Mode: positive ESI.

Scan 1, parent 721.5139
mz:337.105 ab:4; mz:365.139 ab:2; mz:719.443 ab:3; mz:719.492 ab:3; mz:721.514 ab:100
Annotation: Tentative composition C36H74NaO12+. This ion alone may not settle the call. RT = 471 s

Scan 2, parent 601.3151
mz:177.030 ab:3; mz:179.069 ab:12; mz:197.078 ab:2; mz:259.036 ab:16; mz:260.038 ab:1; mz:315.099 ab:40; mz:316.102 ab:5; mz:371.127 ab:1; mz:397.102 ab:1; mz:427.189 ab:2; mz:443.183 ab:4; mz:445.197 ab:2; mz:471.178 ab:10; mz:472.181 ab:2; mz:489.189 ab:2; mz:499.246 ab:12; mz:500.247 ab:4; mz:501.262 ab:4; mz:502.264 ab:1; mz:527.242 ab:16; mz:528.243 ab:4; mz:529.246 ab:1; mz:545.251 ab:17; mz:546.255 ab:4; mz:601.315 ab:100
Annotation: Neutral losses: C4H8 to 545.251. Likely formula C28H51O10P ([M+Na]+, ion C28H51NaO10P+). This scan alone may not settle the call. RT = 492 s

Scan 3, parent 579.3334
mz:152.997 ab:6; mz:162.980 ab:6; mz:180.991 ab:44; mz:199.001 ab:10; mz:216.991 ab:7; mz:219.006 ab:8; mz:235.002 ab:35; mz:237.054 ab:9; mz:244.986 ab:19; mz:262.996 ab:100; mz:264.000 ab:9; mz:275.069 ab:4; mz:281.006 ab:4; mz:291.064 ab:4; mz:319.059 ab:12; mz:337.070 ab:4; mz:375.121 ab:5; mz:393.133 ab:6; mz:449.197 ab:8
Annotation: Likely formula C28H51O10P ([M+H]+, ion C28H52O10P+). This scan alone may not settle the call. RT = 492 s.
Possible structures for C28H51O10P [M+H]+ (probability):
CCCCOC(=O)CC(C(=O)OCCCC)P(=O)(OCCCC)C(CC(=O)OCCCC)C(=O)OCCCC (in silico) 13%
other 87%

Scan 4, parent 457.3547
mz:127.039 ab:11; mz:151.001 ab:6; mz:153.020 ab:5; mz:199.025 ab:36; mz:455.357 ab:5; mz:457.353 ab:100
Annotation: Tentative composition C24H50NaO6+. This ion alone may not settle the call. RT = 494 s

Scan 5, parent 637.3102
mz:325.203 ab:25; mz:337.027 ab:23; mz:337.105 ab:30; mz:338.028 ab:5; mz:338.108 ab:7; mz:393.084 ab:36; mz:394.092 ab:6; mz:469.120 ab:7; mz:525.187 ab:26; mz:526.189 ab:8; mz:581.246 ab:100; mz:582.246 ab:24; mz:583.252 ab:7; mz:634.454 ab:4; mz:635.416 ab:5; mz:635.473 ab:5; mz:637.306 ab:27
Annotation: Neutral losses: C4H8 to 581.246. Formula candidates: C29H49O15+ (85% of fragment height). RT = 497 s

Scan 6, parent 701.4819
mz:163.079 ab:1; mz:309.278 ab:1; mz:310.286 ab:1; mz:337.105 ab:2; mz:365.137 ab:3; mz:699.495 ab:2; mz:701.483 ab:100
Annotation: Tentative composition C36H70NaO11+. This scan alone may not settle the call. RT = 506 s

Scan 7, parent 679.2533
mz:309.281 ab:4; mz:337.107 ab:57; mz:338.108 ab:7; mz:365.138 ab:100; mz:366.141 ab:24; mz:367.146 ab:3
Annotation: Formula candidates: C40H39O10+ (87% of fragment height). RT = 508 s

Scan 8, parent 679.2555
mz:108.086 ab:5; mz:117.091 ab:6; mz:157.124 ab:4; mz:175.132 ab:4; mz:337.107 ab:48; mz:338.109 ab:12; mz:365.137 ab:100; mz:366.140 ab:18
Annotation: Formula candidates: C33H43O15+ (87% of fragment height); C40H39O10+ (87% of fragment height). RT = 536 s

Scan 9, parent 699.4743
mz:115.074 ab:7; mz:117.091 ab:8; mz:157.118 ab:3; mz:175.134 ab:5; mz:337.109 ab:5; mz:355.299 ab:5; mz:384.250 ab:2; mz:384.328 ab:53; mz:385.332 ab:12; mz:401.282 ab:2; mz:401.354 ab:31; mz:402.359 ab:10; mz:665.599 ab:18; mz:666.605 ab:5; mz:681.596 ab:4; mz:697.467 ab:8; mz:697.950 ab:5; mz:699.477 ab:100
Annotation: Tentatively the lipid PC 30:4 (C38H68NO8P, [M+H]+). What was isolated is the M+1 isotope of that ion. RT = 548 s

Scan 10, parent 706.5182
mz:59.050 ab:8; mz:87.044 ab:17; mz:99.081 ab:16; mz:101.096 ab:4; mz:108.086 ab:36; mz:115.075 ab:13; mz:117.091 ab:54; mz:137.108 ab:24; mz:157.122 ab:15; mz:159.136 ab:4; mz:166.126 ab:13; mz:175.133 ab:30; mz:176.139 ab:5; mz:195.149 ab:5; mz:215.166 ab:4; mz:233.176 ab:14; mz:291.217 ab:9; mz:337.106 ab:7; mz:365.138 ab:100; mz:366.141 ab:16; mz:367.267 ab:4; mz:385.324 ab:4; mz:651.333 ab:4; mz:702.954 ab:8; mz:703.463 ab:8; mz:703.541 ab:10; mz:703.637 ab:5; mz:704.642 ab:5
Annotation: Tentative composition C41H73NO6P+. This ion alone may not settle the call. RT = 549 s

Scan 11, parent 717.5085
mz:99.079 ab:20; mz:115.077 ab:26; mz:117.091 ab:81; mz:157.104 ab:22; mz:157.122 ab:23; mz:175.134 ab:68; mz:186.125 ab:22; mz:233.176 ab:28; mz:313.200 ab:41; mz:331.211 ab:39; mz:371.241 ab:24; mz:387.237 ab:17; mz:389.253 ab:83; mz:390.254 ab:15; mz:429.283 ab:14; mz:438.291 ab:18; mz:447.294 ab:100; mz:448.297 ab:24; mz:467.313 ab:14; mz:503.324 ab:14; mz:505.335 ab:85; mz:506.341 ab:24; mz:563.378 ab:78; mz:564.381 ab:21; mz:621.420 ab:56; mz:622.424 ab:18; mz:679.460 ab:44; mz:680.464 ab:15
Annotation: Formula candidates: C46H69O6+ (91% of fragment height). RT = 552 s

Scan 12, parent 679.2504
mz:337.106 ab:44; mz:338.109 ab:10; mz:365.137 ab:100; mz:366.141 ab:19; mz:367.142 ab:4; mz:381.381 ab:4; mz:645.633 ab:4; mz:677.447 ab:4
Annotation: Formula candidates: C40H39O10+ (79% of fragment height); C29H43O18+ (79% of fragment height). RT = 553 s

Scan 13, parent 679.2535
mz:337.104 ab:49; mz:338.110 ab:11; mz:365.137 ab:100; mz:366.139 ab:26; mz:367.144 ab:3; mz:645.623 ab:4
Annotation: Formula candidates: C40H39O10+ (77% of fragment height). RT = 555 s

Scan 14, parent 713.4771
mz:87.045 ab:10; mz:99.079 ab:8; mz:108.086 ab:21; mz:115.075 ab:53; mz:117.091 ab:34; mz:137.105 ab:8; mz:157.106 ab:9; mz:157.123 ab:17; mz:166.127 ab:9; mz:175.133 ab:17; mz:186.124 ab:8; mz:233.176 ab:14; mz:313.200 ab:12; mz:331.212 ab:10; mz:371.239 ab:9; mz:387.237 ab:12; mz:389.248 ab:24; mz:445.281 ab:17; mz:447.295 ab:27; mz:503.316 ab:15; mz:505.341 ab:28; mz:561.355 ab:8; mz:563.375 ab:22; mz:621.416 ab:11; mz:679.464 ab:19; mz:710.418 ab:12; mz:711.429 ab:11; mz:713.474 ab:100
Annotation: Small ions: 87.045 C4H7O2+. Formula candidates: C39H70O9P+ (87% of fragment height). RT = 557 s

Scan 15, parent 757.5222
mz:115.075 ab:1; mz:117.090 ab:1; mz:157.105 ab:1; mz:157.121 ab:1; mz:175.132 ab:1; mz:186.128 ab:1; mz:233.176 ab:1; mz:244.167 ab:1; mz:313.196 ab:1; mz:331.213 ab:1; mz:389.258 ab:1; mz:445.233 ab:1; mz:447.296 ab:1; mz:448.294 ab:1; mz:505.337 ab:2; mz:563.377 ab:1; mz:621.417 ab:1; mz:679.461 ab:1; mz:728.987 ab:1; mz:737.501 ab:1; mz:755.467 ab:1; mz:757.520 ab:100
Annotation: Tentative composition C42H75N2NaO6P+. This ion alone may not settle the call. RT = 560 s

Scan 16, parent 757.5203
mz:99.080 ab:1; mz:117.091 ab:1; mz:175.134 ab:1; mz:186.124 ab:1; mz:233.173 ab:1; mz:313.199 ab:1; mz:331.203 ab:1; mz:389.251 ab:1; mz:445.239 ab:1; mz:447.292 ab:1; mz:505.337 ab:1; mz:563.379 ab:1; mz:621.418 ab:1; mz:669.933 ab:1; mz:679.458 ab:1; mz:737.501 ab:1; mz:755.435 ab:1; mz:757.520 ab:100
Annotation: Tentative composition C42H75N2NaO6P+. This ion alone may not settle the call. RT = 560 s

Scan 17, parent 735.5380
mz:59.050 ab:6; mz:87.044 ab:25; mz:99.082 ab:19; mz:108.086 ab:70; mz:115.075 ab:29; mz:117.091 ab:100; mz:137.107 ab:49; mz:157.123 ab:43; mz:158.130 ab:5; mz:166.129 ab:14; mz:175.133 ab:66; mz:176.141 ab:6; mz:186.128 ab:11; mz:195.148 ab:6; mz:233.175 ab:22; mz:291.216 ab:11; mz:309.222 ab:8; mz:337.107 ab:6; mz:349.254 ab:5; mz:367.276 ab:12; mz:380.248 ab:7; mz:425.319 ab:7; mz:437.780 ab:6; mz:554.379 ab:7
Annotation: Tentative composition C42H76N2O6P+. This scan alone may not settle the call. RT = 561 s

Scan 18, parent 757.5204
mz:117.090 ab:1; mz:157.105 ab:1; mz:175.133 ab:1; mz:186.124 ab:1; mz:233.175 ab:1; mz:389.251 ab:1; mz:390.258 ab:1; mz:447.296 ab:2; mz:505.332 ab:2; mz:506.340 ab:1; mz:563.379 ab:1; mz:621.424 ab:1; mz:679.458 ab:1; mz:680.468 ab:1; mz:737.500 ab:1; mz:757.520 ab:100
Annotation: Tentative composition C42H75N2NaO6P+. This ion alone may not settle the call. RT = 562 s

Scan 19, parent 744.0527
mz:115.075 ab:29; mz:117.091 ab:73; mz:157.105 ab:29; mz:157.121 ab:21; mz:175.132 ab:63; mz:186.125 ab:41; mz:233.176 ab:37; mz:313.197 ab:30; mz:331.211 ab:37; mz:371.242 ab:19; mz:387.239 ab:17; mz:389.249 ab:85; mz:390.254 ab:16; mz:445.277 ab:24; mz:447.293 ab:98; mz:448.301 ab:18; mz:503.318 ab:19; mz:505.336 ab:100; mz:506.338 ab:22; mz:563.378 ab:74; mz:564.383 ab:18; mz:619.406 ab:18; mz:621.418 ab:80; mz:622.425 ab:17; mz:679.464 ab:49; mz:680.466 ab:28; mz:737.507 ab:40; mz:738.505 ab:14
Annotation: No confident match or formula. RT = 563 s

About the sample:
Organism or sample type: Homo sapiens
Mass spectrometer: maXis
Preparation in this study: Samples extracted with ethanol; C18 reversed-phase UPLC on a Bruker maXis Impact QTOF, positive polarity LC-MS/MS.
Method: C18 RP-UPLC maXis Impact positive mode
Clinical group: healthy late preterm infant
Material: skin swab
